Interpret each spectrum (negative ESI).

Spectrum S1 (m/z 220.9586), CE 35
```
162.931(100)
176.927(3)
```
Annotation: Composition C8H5Cl2O3-; not identified further. The selected precursor is its M+2 isotope peak. Elutes at 68 s.

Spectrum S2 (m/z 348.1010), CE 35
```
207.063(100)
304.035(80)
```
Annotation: Tentatively Ampicillin, CC1(C)SC2C(NC(=O)C(N)c3ccccc3)C(=O)N2C1C(=O)O or a related isomer (C16H19N3O4S, [M-H]-). A better scan would help confirm this. (p = 0.56). Elutes at 66 s.
Candidates for C16H19N3O4S [M-H]-, with the chance of each: Ampicillin, CC1(C)SC2C(NC(=O)C(N)c3ccccc3)C(=O)N2C1C(=O)O (0.56) | CC1(C)SC2CN(NC(=O)Cc3ccccc3)C(=O)N2C1C(=O)O (0.06) | Penicillin T, CC1(C)SC2C(NC(=O)Cc3ccc(N)cc3)C(=O)N2C1C(=O)O (0.06) | cephradine, CC1=C(C(=O)O)N2C(=O)C(NC(=O)C(N)C3=CCC=CC3)C2SC1 (0.04) | something else (0.28)

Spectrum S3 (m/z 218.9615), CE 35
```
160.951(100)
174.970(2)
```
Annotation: Composition C8H5Cl2O3-; not identified further. Much of the strong signal is not assigned to this ion. Elutes at 70 s.

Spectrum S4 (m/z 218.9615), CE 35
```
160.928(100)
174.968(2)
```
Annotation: Composition C8H5Cl2O3-; not identified further. A better scan would help confirm this. Much of the strong signal is not assigned to this ion. Elutes at 68 s.

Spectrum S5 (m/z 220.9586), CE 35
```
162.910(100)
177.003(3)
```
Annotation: Tentative composition C8H5Cl2O3-. The selected precursor is its M+2 isotope peak. Elutes at 67 s.

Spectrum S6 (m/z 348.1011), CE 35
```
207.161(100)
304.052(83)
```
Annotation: Tentative composition C16H18N3O4S-. A better scan would help confirm this. Much of the strong signal is not assigned to this ion. Elutes at 68 s.

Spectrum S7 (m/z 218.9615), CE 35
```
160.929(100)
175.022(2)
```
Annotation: Composition C8H5Cl2O3-; not identified further. A better scan would help confirm this. Much of the strong signal is not assigned to this ion. Elutes at 66 s.

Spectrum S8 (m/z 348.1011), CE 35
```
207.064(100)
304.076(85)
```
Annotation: Tentatively Ampicillin, CC1(C)SC2C(NC(=O)C(N)c3ccccc3)C(=O)N2C1C(=O)O or a related isomer (C16H19N3O4S, [M-H]-). A better scan would help confirm this. (p = 0.56). Elutes at 70 s.
Peak assignments: 304.076 C14H14N3O3S-
Candidates for C16H19N3O4S [M-H]-, with the chance of each: Ampicillin, CC1(C)SC2C(NC(=O)C(N)c3ccccc3)C(=O)N2C1C(=O)O (0.56) | CC1(C)SC2CN(NC(=O)Cc3ccccc3)C(=O)N2C1C(=O)O (0.06) | Penicillin T, CC1(C)SC2C(NC(=O)Cc3ccc(N)cc3)C(=O)N2C1C(=O)O (0.06) | cephradine, CC1=C(C(=O)O)N2C(=O)C(NC(=O)C(N)C3=CCC=CC3)C2SC1 (0.04) | something else (0.28)

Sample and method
Listed for the study as a whole: Jatropha curcas, blank sample
Acquired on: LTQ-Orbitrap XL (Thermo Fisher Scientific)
Sample metadata: isolate: KDRI2022_SE15_JC0003; tissue: fruit; dev stage: stage 3; organism: Jatropha curcas
Project: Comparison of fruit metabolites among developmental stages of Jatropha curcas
